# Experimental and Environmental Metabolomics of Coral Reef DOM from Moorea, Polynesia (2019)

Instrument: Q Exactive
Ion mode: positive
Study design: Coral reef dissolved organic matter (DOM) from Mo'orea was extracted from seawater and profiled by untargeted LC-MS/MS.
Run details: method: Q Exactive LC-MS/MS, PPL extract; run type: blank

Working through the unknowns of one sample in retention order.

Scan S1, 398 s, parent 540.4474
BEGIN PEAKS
87.044 3.31
89.060 100.00
133.086 80.42
177.112 16.46
239.150 3.33
283.175 5.54 "C12H27O7+"
327.202 47.24 "C14H31O8+"
END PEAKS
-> Tentatively CCCCCCCCCCCCCCOCCOCCOCCOCCOCCOCCOCCO or a related isomer (C28H58O8, [M+NH4]+). Class: Organooxygen compounds.
Structure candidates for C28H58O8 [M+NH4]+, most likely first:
- CCCCCCCCCCCCCCOCCOCCOCCOCCOCCOCCOCCO: 0.61
- none of these: 0.39

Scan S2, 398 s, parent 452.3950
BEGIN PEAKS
89.060 100.00
133.086 67.33
151.096 4.27 "C6H15O4+"
177.113 8.44
195.123 4.16 "C8H19O5+"
239.149 69.82 "C10H23O6+"
END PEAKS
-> [M+NH4]+ of C24H50O6; probably CCCCCCCCCCCCCCOCCOCCOCCOCCOCCO or a near isomer. Class: Organooxygen compounds.
Structure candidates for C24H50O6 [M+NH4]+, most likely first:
- CCCCCCCCCCCCCCOCCOCCOCCOCCOCCO: 0.75
- none of these: 0.25

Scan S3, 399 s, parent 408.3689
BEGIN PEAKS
89.060 71.00
107.070 5.15 "C4H11O3+"
133.086 44.31
151.097 7.92 "C6H15O4+"
177.112 6.72
195.123 100.00 "C8H19O5+"
END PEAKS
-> Tentatively 2-[2-[2-(2-tetradecoxyethoxy)ethoxy]ethoxy]ethanol, CCCCCCCCCCCCCCOCCOCCOCCOCCO or a related isomer (C22H46O5, [M+NH4]+). Class: Organooxygen compounds.
Structure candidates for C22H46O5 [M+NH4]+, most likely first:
- 2-[2-[2-(2-tetradecoxyethoxy)ethoxy]ethoxy]ethanol, CCCCCCCCCCCCCCOCCOCCOCCOCCO: 0.64
- none of these: 0.36

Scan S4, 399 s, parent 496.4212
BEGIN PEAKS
89.060 100.00
91.058 7.26
133.086 68.70
177.112 18.12
195.122 4.01 "C8H19O5+"
237.079 10.54
239.078 6.16
239.150 3.44
283.175 59.23 "C12H27O7+"
360.029 3.56
361.027 13.85
431.088 3.45
END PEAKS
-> Ion C26H58NO7+, likely [M+NH4]+ of C26H54O7; structure open.
Structure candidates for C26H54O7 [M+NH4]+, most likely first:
- 3,6,9,12,15,18-Hexaoxadotriacontan-1-ol, CCCCCCCCCCCCCCOCCOCCOCCOCCOCCOCCO: 0.30
- CCCCCCCCCCCCC(C)OCCOCCOCCOCCOCCOCCO (in silico): 0.07
- none of these: 0.63

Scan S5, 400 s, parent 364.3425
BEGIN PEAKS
89.060 71.04
107.070 5.11 "C4H11O3+"
133.086 13.42
151.097 100.00 "C6H15O4+"
END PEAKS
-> Tentatively 2-[2-(2-tetradecoxyethoxy)ethoxy]ethanol, CCCCCCCCCCCCCCOCCOCCOCCO or a related isomer (C20H42O4, [M+NH4]+). Class: Organooxygen compounds.
Structure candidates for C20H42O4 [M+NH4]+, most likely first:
- 2-[2-(2-tetradecoxyethoxy)ethoxy]ethanol, CCCCCCCCCCCCCCOCCOCCOCCO: 0.59
- none of these: 0.41

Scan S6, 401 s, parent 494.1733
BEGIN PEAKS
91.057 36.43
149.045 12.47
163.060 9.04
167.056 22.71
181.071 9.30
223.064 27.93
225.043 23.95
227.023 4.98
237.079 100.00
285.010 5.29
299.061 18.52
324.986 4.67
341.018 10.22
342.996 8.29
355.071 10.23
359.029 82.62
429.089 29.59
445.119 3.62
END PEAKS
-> Likely siloxane background ion.

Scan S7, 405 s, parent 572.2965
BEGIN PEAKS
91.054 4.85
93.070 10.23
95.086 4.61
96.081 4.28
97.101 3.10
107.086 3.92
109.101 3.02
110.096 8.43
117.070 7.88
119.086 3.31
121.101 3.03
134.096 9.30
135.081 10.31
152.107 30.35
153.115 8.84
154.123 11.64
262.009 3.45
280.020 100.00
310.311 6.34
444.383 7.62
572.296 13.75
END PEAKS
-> Small ions: 134.096 C9H12N+, 117.070 C9H9+, 110.096 C7H12N+, 93.070 C7H9+. Ranked ion formulas (unconfirmed): C26H48NNaO9P+ 0.10.

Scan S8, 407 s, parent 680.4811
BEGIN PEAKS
91.890 5.80
198.209 3.15
281.332 3.14
327.080 9.59
383.141 29.15 "C22H24O4P+"
439.203 52.83 "C26H32O4P+"
495.267 100.00 "C30H40O4P+"
551.328 47.09 "C34H48O4P+"
595.983 3.32
607.392 52.05 "C38H56O4P+ loss of C4H11N"
663.455 34.06 "C42H64O4P+ loss of NH3"
664.568 3.58
END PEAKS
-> [M+NH4]+ of C42H63O4P, probably Tris(2,4-di-tert-butylphenyl)phosphate, CC(C)(C)c1ccc(OP(=O)(Oc2ccc(C(C)(C)C)cc2C(C)(C)C)Oc2ccc(C(C)(C)C)cc2C(C)(C)C)c(C(C)(C)C)c1. Class: Organic phosphoric acids and derivatives.
Structure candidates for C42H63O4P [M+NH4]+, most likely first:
- Tris(2,4-di-tert-butylphenyl)phosphate, CC(C)(C)c1ccc(OP(=O)(Oc2ccc(C(C)(C)C)cc2C(C)(C)C)Oc2ccc(C(C)(C)C)cc2C(C)(C)C)c(C(C)(C)C)c1: 0.84
- none of these: 0.16

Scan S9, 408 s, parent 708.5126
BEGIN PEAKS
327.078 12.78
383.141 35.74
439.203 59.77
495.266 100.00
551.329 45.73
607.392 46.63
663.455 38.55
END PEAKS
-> Neutral losses: C2H7N to 663.455. Ranked ion formulas (unconfirmed): C44H71NO4P+ 0.12.

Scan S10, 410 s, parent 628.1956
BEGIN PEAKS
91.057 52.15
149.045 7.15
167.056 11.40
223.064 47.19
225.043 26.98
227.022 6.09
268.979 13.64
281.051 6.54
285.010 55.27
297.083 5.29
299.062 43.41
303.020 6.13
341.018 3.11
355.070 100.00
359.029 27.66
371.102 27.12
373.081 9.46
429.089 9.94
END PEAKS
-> Likely siloxane background ion.

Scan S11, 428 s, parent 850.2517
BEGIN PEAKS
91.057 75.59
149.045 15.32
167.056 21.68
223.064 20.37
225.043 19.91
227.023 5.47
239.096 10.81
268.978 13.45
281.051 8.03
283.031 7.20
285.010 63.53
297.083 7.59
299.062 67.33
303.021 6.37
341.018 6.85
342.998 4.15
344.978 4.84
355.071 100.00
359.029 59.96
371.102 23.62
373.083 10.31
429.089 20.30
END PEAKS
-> Likely siloxane background ion.

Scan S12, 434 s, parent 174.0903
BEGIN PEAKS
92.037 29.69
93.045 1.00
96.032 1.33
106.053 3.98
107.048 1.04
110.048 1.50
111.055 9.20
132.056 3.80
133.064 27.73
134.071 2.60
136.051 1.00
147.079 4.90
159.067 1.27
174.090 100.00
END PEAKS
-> Neutral losses: HCN to 147.079.

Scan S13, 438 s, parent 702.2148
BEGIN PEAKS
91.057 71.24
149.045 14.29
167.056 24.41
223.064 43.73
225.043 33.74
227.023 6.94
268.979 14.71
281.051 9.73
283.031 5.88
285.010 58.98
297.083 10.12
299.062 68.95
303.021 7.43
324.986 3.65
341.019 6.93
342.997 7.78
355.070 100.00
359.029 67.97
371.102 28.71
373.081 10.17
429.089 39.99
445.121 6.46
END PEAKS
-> Likely siloxane background ion.

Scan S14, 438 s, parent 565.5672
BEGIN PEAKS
281.295 30.66 "C18H37N2+"
282.280 100.00 "C18H36NO+"
299.306 19.23 "C18H39N2O+"
309.327 29.91 "C20H41N2+"
310.311 99.22 "C20H40NO+"
310.347 3.84
327.338 22.19 "C20H43N2O+"
565.566 16.31 "C36H73N2O2+ precursor"
END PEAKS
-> [M+H]+ of C36H72N2O2; probably N-[2-(hexadecanoylamino)ethyl]octadecanamide, CCCCCCCCCCCCCCCCCC(=O)NCCNC(=O)CCCCCCCCCCCCCCC or a near isomer. Class: Fatty Acyls.
Structure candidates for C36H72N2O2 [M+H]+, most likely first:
- N-[2-(hexadecanoylamino)ethyl]octadecanamide, CCCCCCCCCCCCCCCCCC(=O)NCCNC(=O)CCCCCCCCCCCCCCC: 0.73
- none of these: 0.27

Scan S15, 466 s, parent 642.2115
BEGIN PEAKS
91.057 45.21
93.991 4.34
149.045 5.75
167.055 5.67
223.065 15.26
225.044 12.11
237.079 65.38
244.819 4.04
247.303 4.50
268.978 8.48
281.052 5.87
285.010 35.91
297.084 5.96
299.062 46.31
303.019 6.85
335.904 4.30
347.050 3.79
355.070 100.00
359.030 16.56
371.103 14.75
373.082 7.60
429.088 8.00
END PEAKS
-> Likely siloxane background ion.

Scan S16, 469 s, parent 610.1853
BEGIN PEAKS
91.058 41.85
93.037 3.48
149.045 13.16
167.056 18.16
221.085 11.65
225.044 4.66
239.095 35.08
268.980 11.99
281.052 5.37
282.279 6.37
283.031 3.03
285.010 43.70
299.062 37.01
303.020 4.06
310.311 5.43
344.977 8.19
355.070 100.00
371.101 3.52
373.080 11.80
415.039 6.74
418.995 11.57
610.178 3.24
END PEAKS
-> Likely siloxane background ion.

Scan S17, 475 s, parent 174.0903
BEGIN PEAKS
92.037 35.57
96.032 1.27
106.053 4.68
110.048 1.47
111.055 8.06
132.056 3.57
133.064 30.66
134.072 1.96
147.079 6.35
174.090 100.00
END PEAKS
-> Neutral losses: HCN to 147.079.

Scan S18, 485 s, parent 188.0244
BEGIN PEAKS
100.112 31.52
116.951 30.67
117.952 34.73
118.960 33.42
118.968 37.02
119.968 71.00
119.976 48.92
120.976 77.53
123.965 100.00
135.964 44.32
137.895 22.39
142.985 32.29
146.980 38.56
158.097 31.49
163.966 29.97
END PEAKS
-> Likely inorganic or metal-containing ion.

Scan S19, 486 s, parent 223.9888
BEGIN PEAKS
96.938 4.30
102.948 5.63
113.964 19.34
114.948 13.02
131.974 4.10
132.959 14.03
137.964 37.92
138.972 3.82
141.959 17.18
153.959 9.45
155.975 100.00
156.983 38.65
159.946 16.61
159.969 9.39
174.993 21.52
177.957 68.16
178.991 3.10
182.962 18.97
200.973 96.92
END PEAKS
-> Likely inorganic or metal-containing ion.

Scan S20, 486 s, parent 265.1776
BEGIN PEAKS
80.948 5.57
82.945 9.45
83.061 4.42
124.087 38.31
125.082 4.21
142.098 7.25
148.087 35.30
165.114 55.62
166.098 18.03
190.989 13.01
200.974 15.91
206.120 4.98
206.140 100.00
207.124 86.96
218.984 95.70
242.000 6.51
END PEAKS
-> Small ions: 166.098 C8H12N3O+, 148.087 C8H10N3+.

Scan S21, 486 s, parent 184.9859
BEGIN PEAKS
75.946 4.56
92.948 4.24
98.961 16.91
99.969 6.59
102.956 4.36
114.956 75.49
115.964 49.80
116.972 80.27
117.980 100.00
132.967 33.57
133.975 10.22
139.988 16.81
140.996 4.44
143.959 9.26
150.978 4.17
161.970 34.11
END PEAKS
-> Likely inorganic or metal-containing ion.

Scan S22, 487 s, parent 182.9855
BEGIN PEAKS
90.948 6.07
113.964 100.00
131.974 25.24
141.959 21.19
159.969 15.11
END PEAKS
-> Likely inorganic or metal-containing ion.
